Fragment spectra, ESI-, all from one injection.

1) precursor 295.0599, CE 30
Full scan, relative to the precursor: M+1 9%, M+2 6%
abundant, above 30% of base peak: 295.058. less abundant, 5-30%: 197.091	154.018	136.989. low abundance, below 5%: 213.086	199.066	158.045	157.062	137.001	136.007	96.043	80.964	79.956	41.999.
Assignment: Best ion formula, uncertain: C9H15N2O7S-. Observed at 4.8 min.
Annotated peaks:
  41.999 CNO-
  80.964 HO3S-
  136.007 C3H6NO3S-
  137.001 C2H5N2O3S-
  154.018 C3H8NO4S-
  157.062 C6H9N2O3-
  158.045 C6H8NO4-
  197.091 C9H13N2O3- (loss of H2O4S)
  199.066 C6H15O5S- (loss of C3N2O2)
  213.086 C9H13N2O4- (loss of H2O3S)
  295.058 C9H15N2O7S- (precursor)

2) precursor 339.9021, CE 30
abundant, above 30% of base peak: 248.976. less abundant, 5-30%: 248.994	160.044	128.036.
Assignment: Reads as inorganic or metal-containing ion. A better scan would help confirm this. Observed at 4.8 min.

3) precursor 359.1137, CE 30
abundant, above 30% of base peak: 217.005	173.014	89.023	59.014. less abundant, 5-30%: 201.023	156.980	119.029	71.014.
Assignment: Best ion formula, uncertain: C12H23O12-. This ion alone may not settle the call. Some main peaks are unassigned, so the spectrum may be mixed. The spectrum may be mixed. Observed at 4.8 min.

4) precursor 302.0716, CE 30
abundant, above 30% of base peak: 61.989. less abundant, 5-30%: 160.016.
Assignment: Best ion formula, uncertain: C8H16NO11-. This ion alone may not settle the call. Observed at 4.8 min.

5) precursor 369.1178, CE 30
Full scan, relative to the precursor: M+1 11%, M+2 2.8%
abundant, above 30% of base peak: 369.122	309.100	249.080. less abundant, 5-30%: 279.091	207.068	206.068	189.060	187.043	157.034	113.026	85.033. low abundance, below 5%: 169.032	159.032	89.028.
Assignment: Neutral losses: C2H4O2 to 309.100, C6H10O5 to 207.068. Observed at 4.8 min.

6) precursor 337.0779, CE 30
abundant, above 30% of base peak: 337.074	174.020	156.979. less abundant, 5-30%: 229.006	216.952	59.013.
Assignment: [M-H]- of C12H18O11; a weak lead is ascorbyl glucoside, O=C1OC(C(O)CO)C(O)=C1OC1OC(CO)C(O)C(O)C1O or something close to it. A better scan would help confirm this. Observed at 4.8 min.
Possible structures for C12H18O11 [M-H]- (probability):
  ascorbyl glucoside, O=C1OC(C(O)CO)C(O)=C1OC1OC(CO)C(O)C(O)C1O (58%)
  other (42%)
Annotated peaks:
  59.013 C2H3O2-
  337.074 C12H17O11- (precursor)

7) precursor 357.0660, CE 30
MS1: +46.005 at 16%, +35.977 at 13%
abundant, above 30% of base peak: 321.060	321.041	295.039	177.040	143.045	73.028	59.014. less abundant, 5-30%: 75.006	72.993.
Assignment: Low-mass fragments fit 73.028 C3H5O2-, 72.993 C2HO3-, 59.014 C2H3O2-. Formula candidates: C16H13N4O4S- (100% of fragment height). Observed at 4.8 min.

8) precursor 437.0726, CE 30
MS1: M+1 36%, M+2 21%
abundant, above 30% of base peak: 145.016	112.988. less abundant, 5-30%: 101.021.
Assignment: Ion C18H12F7N2O3-, likely [M-H]- of C18H13F7N2O3; structure open. A better scan would help confirm this. Observed at 4.8 min.
Possible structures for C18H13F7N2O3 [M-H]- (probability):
  O=C(NN=Cc1ccc(F)cc1)c1cc(OCC(F)(F)F)ccc1OCC(F)(F)F (39%)
  other (61%)

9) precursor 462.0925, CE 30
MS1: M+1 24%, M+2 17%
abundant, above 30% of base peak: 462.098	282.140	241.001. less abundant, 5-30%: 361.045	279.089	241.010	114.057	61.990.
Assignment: Low-mass fragments fit 114.057 C5H8NO2-. Formula candidates: C21H21NO9P- (91% of fragment height). Observed at 4.9 min.

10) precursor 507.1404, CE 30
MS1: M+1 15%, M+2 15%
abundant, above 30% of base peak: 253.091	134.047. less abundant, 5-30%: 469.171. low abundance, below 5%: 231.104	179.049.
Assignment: Best ion formula, uncertain: C21H23FN6O6P-. The selected precursor is its M+2 isotope peak. Observed at 4.9 min.

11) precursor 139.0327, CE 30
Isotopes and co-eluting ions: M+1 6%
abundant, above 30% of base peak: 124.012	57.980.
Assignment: Best ion formula, uncertain: C6H7N2S-. A better scan would help confirm this. Some main peaks are unassigned, so the spectrum may be mixed. Observed at 4.9 min.

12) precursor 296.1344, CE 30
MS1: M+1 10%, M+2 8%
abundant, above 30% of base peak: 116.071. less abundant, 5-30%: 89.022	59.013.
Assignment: Best ion formula, uncertain: C12H18N5O4-. A better scan would help confirm this. Observed at 4.9 min.
Annotated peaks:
  116.071 C5H10NO2-

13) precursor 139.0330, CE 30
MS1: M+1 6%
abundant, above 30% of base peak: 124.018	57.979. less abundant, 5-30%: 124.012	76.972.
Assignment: Best ion formula, uncertain: C6H7N2S-. A better scan would help confirm this. Some main peaks are unassigned, so the spectrum may be mixed. Observed at 4.9 min.

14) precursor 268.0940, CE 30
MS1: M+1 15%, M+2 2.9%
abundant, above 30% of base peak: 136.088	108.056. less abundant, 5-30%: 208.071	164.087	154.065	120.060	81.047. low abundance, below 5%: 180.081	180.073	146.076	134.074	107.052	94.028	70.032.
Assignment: Best ion formula, uncertain: C10H19ClNO5-. This ion alone may not settle the call. Observed at 4.9 min.
Annotated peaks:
  136.088 C6H15ClN-
  154.065 C5H13ClNO2-
  180.081 C7H15ClNO2- (loss of C3H4O3)

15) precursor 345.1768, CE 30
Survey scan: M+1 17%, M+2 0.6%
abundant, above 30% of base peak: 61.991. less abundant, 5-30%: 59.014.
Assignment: Best ion formula, uncertain: C14H25N4O6-. A better scan would help confirm this. Some main peaks are unassigned, so the spectrum may be mixed. Observed at 4.9 min.

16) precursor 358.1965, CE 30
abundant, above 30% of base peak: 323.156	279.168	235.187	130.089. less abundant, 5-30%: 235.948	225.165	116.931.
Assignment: Ion C16H28N3O6-, likely [M-H]- of C16H29N3O6; structure open. Likely class: Polypeptides. A better scan would help confirm this. The spectrum may be mixed. Observed at 4.9 min.
Possible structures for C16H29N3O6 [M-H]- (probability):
  Asp-Ile-Leu, CCC(C)C(NC(=O)C(N)CC(=O)O)C(=O)NC(CC(C)C)C(=O)O (8%)
  Asp-Ile-Ile, CCC(C)C(NC(=O)C(NC(=O)C(N)CC(=O)O)C(C)CC)C(=O)O (6%)
  Asp-Leu-Ile, CCC(C)C(NC(=O)C(CC(C)C)NC(=O)C(N)CC(=O)O)C(=O)O (5%)
  other (81%)
Annotated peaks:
  130.089 C6H12NO2-

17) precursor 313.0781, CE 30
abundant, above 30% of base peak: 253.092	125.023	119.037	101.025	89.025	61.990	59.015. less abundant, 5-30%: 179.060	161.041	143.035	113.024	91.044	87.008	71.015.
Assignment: Best ion formula, uncertain: C10H17O11-. The spectrum may be mixed. Observed at 4.9 min.
Annotated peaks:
  59.015 C2H3O2-
  71.015 C3H3O2-
  87.008 C3H3O3-
  89.025 C3H5O3-
  101.025 C4H5O3-
  113.024 C5H5O3-
  125.023 C6H5O3-
  143.035 C6H7O4-

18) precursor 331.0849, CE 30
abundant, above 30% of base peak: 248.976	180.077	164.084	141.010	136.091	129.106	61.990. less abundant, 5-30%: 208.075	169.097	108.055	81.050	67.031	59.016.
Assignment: Low-mass fragments fit 67.031 C3H3N2-, 59.016 C2H3O2-. The spectrum may be mixed. Observed at 4.9 min.

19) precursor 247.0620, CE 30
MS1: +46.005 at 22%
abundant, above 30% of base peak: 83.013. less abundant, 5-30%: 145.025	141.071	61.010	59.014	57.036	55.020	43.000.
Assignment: Best ion formula, uncertain: C13H11O5-. This ion alone may not settle the call. Observed at 5.0 min.
Annotated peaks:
  55.020 C3H3O-
  57.036 C3H5O-
  59.014 C2H3O2-
  83.013 C4H3O2-
  141.071 C11H9-

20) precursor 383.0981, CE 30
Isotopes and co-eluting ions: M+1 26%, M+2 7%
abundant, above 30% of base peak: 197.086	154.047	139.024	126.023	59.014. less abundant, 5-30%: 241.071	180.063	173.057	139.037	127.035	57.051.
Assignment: Low-mass fragments fit 59.014 C2H3O2-. Formula candidates: C18H15N4O6- (96% of fragment height). Observed at 5.0 min.

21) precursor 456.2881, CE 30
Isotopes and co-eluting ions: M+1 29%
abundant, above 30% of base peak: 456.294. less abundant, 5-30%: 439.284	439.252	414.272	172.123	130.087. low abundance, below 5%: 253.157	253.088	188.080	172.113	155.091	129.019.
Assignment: Best ion formula, uncertain: C20H38N7O5-. A better scan would help confirm this. Observed at 5.0 min.
Annotated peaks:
  130.087 C6H12NO2-
  172.113 C12H14N-
  414.272 C19H36N5O5- (loss of CH2N2)
  456.294 C20H38N7O5- (precursor)

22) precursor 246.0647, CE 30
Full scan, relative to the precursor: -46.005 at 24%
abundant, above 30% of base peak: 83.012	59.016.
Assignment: Best ion formula, uncertain: C9H13ClN3O3-. This ion alone may not settle the call. Some main peaks are unassigned, so the spectrum may be mixed. Observed at 5.0 min.

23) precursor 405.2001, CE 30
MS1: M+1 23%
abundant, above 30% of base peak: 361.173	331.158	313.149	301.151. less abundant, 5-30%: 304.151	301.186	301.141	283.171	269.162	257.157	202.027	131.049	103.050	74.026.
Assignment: Low-mass fragments fit 74.026 C2H4NO2-. Formula candidates: C21H29N2O6- (91% of fragment height). Observed at 5.0 min.

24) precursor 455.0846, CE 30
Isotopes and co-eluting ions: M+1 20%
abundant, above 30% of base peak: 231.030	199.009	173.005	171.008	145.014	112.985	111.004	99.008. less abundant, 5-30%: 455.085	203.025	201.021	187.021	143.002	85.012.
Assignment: Best ion formula, uncertain: C18H14F7N2O4-. This ion alone may not settle the call. Observed at 5.0 min.
Annotated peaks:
  85.012 CH3F2O2-
  112.985 C2F3O2-
  455.085 C18H14F7N2O4- (precursor)

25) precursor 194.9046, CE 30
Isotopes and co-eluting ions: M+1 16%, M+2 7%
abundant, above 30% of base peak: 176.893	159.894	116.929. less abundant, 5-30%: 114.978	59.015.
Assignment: Reads as inorganic or metal-containing ion. Observed at 5.0 min.

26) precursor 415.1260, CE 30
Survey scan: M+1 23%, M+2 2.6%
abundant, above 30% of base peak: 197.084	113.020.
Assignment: Best ion formula, uncertain: C18H23O11-. This ion alone may not settle the call. Observed at 5.0 min.
Annotated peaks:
  197.084 C10H13O4-

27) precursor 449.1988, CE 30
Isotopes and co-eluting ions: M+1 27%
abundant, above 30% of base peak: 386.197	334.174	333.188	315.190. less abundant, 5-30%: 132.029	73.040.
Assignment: Ion C21H29N4O7-, likely [M-H]- of C21H30N4O7; structure open. Likely class: Polypeptides. A better scan would help confirm this. Observed at 5.0 min.
Annotated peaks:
  73.040 C2H5N2O-
  132.029 C4H6NO4-
  334.174 C17H24N3O4-

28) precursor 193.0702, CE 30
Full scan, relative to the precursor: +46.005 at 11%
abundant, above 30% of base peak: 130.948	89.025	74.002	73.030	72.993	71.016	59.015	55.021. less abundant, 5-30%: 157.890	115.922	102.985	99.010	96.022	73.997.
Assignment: Best ion formula, uncertain: C7H13O6-. A better scan would help confirm this. Observed at 5.0 min.
Possible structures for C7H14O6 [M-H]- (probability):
  3-O-Methyl-d-glucose, COC(C(O)C=O)C(O)C(O)CO (20%)
  other (80%)
Annotated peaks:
  55.021 C3H3O-
  59.015 C2H3O2-
  72.993 C2HO3-
  73.030 C3H5O2-
  89.025 C3H5O3-
  99.010 C4H3O3- (loss of C3H10O3)

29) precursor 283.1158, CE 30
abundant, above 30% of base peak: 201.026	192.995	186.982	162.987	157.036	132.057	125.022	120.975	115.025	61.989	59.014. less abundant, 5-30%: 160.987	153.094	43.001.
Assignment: Best ion formula, uncertain: C14H19O6-. A better scan would help confirm this. Some main peaks are unassigned, so the spectrum may be mixed. The spectrum may be mixed. Observed at 5.0 min.

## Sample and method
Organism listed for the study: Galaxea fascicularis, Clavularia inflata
MS platform: ABI Sciex 6600 TripleTOF
Sample: treatment: heat stress (33 °C); method: HILIC, negative mode; time: 72 h; material: whole coral holobiont; chromatography: HILIC; ACQUITY UPLC BEH Amide (100 x 2.1mm,1.7um)
Title: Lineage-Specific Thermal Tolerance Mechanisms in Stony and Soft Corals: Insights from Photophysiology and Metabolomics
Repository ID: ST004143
